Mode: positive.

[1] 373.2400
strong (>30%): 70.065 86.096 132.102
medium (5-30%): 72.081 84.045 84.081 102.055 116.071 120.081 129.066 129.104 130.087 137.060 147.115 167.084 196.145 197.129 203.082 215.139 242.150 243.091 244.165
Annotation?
Small ions: 120.081 C8H10N+, 116.071 C5H10NO2+, 102.055 C4H8NO2+, 86.096 C5H12N+, 84.081 C5H10N+, 84.045 C4H6NO+, 72.081 C4H10N+, 70.065 C4H8N+. Often a marker: 86.096 (leucine or isoleucine immonium), 70.065 (proline immonium); isomers are possible. Observed at 133 s.

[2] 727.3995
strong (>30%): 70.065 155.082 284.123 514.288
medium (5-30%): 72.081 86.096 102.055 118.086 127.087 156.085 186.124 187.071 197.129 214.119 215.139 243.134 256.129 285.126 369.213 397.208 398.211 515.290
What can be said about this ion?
Ion formula probably C32H55N8O11+. (p = 0.64). Observed at 144 s.
Peaks: 70.065 C4H8N+ | 72.081 C4H10N+ | 86.096 C5H12N+ | 102.055 C4H8NO2+ | 118.086 C5H12NO2+ | 127.087 C6H11N2O+ | 155.082 C7H11N2O2+ | 186.124 C8H16N3O2+ | 197.129 C10H17N2O2+ | 214.119 C9H16N3O3+ | 215.139 C10H19N2O3+

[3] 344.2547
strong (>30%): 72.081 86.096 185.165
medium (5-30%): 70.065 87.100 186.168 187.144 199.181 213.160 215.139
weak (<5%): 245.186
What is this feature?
Tentatively Val-Leu-Ile, CCC(C)C(NC(=O)C(CC(C)C)NC(=O)C(N)C(C)C)C(=O)O or a related isomer (C17H33N3O4, [M+H]+). Likely class: Polypeptides. (p = 0.52). Observed at 142 s.
Peaks: 70.065 C4H8N+ | 72.081 C4H10N+ | 86.096 C5H12N+ | 185.165 C10H21N2O+ | 187.144 C9H19N2O2+ | 199.181 C11H23N2O+ | 213.160 C11H21N2O2+ | 215.139 C10H19N2O3+ | 245.186 C12H25N2O3+ (loss of C5H9NO)
Possible structures for C17H33N3O4 [M+H]+ (probability): Val-Ile-Ile, CCC(C)C(NC(=O)C(NC(=O)C(N)C(C)C)C(C)CC)C(=O)O, p=0.06 | Val-Ile-Leu, CCC(C)C(NC(=O)C(N)C(C)C)C(=O)NC(CC(C)C)C(=O)O, p=0.04 | Val-Leu-Ile, CCC(C)C(NC(=O)C(CC(C)C)NC(=O)C(N)C(C)C)C(=O)O, p=0.03 | something else, p=0.87

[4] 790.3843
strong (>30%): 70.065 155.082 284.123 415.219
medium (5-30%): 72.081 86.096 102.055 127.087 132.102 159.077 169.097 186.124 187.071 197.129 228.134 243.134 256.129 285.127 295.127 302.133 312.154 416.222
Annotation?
Small ions: 102.055 C4H8NO2+, 86.096 C5H12N+, 72.081 C4H10N+, 70.065 C4H8N+. Often a marker: 70.065 (proline immonium); isomers are possible. Observed at 138 s.

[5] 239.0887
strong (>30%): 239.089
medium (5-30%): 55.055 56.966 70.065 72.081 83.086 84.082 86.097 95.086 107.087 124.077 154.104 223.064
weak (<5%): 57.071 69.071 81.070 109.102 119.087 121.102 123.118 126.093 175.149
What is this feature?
Small ions: 109.102 C8H13+, 107.087 C8H11+, 95.086 C7H11+, 83.086 C6H11+, 81.070 C6H9+, 72.081 C4H10N+, 70.065 C4H8N+, 69.071 C5H9+, 57.071 C4H9+, 55.055 C4H7+. Often a marker: 70.065 (proline immonium); isomers are possible. Observed at 145 s.

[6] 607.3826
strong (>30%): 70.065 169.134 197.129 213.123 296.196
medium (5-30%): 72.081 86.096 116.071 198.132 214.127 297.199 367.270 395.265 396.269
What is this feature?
Tentatively CC(C)C(NC(=O)C1CCCN1)C(=O)NC(C(=O)NC(C(=O)N1CCCC1C(=O)N1CCCC1C(=O)O)C(C)C)C(C)C or a related isomer (C30H50N6O7, [M+H]+). Likely class: Polypeptides. (p = 0.61). Observed at 137 s.
Peaks: 70.065 C4H8N+ | 72.081 C4H10N+ | 86.096 C5H12N+ | 116.071 C5H10NO2+ | 169.134 C9H17N2O+ | 197.129 C10H17N2O2+ | 213.123 C10H17N2O3+ | 296.196 C15H26N3O3+ | 395.265 C20H35N4O4+
Possible structures for C30H50N6O7 [M+H]+ (probability): CC(C)C(NC(=O)C1CCCN1)C(=O)NC(C(=O)NC(C(=O)N1CCCC1C(=O)N1CCCC1C(=O)O)C(C)C)C(C)C, p=0.61 | something else, p=0.39

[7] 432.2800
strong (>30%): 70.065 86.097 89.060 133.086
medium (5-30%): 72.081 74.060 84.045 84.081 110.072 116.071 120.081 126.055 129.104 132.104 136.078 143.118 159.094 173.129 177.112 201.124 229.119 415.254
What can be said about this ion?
Ion formula C18H42NO10+; adduct and structure open. Likely class: Organooxygen compounds. This scan alone may not settle the call. (p = 0.98). Observed at 131 s.
Peaks: 89.060 C4H9O2+ | 133.086 C6H13O3+ | 177.112 C8H17O4+ | 415.254 C18H39O10+ (loss of NH3)

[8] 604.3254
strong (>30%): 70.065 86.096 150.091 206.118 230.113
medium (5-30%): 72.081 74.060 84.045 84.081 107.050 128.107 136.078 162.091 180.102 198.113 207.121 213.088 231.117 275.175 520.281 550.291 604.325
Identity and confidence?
Neutral losses: 3 H2O to 550.291. Small ions: 107.050 C7H7O+, 86.096 C5H12N+, 84.081 C5H10N+, 84.045 C4H6NO+, 74.060 C3H8NO+, 72.081 C4H10N+, 70.065 C4H8N+. Often a marker: 86.096 (leucine or isoleucine immonium), 70.065 (proline immonium); isomers are possible. Observed at 140 s.

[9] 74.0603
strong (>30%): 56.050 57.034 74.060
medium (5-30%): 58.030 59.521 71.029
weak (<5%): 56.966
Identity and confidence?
Ion formula C3H8NO+; adduct and structure open. May be an in-source fragment. (p = 1.00). Observed at 132 s.
Peaks: 56.050 C3H6N+ (loss of H2O) | 57.034 C3H5O+ (loss of NH3) | 58.030 C2H4NO+ (loss of CH4) | 74.060 precursor

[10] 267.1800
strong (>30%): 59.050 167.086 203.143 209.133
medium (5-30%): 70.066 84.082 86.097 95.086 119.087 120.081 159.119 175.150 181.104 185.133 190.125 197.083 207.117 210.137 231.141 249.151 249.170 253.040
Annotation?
Neutral losses: H2O to 249.170. Small ions: 120.081 C8H10N+, 86.097 C5H12N+, 84.082 C5H10N+, 70.066 C4H8N+, 59.050 C3H7O+. Often a marker: 120.081 (phenylalanine immonium), 70.066 (proline immonium); isomers are possible. Observed at 147 s.

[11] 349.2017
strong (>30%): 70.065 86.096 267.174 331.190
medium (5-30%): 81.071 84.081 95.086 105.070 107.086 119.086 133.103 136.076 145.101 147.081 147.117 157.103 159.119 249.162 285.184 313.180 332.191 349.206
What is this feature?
Neutral losses: H2O to 331.190, 2 H2O to 313.180, CH2O2 + H2O to 285.184. Small ions: 147.117 C11H15+, 145.101 C11H13+, 119.086 C9H11+, 107.086 C8H11+, 105.070 C8H9+, 95.086 C7H11+, 86.096 C5H12N+, 84.081 C5H10N+, 81.071 C6H9+, 70.065 C4H8N+. Often a marker: 86.096 (leucine or isoleucine immonium), 70.065 (proline immonium); isomers are possible. Observed at 143 s.

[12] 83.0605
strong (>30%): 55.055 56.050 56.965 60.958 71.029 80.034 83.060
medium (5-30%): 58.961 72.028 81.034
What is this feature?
Neutral losses: HCN to 56.050. Small ions: 56.050 C3H6N+, 55.055 C4H7+. Observed at 141 s.

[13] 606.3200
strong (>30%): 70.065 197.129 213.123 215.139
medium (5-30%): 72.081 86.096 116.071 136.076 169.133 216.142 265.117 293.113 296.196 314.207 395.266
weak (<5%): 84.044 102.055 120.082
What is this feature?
Small ions: 116.071 C5H10NO2+, 86.096 C5H12N+, 72.081 C4H10N+, 70.065 C4H8N+. Often a marker: 86.096 (leucine or isoleucine immonium), 70.065 (proline immonium); isomers are possible. Observed at 147 s.

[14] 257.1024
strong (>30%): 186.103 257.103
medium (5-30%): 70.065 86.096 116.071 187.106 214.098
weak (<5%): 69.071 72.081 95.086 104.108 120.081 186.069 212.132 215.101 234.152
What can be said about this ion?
[M+H]+ of C13H12N4O2, probably Lumiflavin, Cc1cc2nc3c(O)nc(=O)nc-3n(C)c2cc1C. Likely class: Pteridines and derivatives. (p = 0.79). Observed at 146 s.
Peaks: 69.071 C5H9+ | 70.065 C4H8N+ | 120.081 C8H10N+ | 186.103 C11H12N3+ (loss of C2HNO2) | 214.098 C12H12N3O+ (loss of HNCO) | 257.103 precursor
Possible structures for C13H12N4O2 [M+H]+ (probability): Lumiflavin, Cc1cc2nc3c(O)nc(=O)nc-3n(C)c2cc1C, p=0.79 | something else, p=0.21

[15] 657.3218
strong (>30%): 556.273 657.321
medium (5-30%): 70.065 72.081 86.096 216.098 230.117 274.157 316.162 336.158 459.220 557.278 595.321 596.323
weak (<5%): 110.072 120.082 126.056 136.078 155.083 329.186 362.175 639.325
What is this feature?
Likely formula C30H46N6O9 ([M+Na]+, ion C30H46N6NaO9+). This ion alone may not settle the call. (p = 0.73). Observed at 139 s.
Peaks: 70.065 C4H8N+ | 72.081 C4H10N+ | 86.096 C5H12N+ | 126.056 C6H8NO2+ | 595.321 C29H44N6NaO6+ (loss of CH2O3) | 657.321 precursor

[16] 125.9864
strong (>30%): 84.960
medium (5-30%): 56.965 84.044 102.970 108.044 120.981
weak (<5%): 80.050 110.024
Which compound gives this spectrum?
Reads as calcium adduct ion (CaC3H4NO2+). (p = 0.65). Observed at 140 s.

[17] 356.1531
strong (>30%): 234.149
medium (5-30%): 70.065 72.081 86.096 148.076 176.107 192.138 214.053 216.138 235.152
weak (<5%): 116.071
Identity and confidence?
Candidate ion formulas, none certain: C17H26NO5S+, score 0.48. Small ions: 86.096 C5H12N+, 72.081 C4H10N+, 70.065 C4H8N+. Observed at 143 s.

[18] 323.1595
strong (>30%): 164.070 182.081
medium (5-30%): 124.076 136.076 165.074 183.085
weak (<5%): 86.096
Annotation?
Ion formula probably C16H23N2O5+. (p = 0.51). Observed at 143 s.
Peaks: 86.096 C5H12N+ | 124.076 C7H10NO+ | 136.076 C8H10NO+ | 164.070 C9H10NO2+ | 182.081 C9H12NO3+

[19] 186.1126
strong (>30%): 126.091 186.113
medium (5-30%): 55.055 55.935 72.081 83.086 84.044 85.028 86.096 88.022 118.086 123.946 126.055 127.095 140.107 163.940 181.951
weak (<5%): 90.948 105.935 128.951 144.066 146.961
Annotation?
Likely formula C9H15NO3 ([M+H]+, ion C9H16NO3+). (p = 0.81). Observed at 138 s.
Peaks: 55.055 C4H7+ | 72.081 C4H10N+ | 83.086 C6H11+ | 84.044 C4H6NO+ | 85.028 C4H5O2+ | 86.096 C5H12N+ | 118.086 C5H12NO2+ (loss of C4H4O) | 126.055 C6H8NO2+ (loss of C3H8O) | 126.091 C7H12NO+ (loss of C2H4O2) | 140.107 C8H14NO+ (loss of CH2O2) | 144.066 C6H10NO3+ (loss of C3H6) | 186.113 precursor

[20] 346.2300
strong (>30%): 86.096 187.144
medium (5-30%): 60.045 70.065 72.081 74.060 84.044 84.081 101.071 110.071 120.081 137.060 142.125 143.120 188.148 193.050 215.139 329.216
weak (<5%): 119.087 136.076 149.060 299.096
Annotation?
Small ions: 120.081 C8H10N+, 101.071 C4H9N2O+, 86.096 C5H12N+, 84.081 C5H10N+, 84.044 C4H6NO+, 74.060 C3H8NO+, 72.081 C4H10N+, 70.065 C4H8N+, 60.045 C2H6NO+. Often a marker: 86.096 (leucine or isoleucine immonium), 70.065 (proline immonium); isomers are possible. Observed at 131 s.

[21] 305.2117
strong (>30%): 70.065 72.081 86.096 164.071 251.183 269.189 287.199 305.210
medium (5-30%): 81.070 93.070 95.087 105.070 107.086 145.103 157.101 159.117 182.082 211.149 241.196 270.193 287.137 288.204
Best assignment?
Neutral losses: 2 H2O to 269.189, CH2O2 + H2O to 241.196. Small ions: 159.117 C12H15+, 157.101 C12H13+, 107.086 C8H11+, 105.070 C8H9+, 95.087 C7H11+, 93.070 C7H9+, 86.096 C5H12N+, 81.070 C6H9+, 72.081 C4H10N+, 70.065 C4H8N+. Often a marker: 86.096 (leucine or isoleucine immonium), 70.065 (proline immonium); isomers are possible. Observed at 132 s.

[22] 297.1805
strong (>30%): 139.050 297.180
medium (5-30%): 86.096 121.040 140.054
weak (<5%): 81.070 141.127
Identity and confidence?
Ion formula probably C15H25N2O4+. This scan alone may not settle the call. (p = 0.73). Observed at 142 s.
Peaks: 81.070 C6H9+ | 86.096 C5H12N+ | 121.040 C6H5N2O+ | 139.050 C6H7N2O2+ | 141.127 C9H17O+ | 297.180 precursor

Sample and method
Organism: Mus musculus
Acquired on: Q Exactive
Treatment: intermittent hypoxia and hypercapnia
Health: obstructive sleep apnea model
Genotype: Ldlr knockout
Material: feces
Time: age 14.5 weeks
Medium: high-fat diet
Method: RPLC positive mode Q Exactive
Project: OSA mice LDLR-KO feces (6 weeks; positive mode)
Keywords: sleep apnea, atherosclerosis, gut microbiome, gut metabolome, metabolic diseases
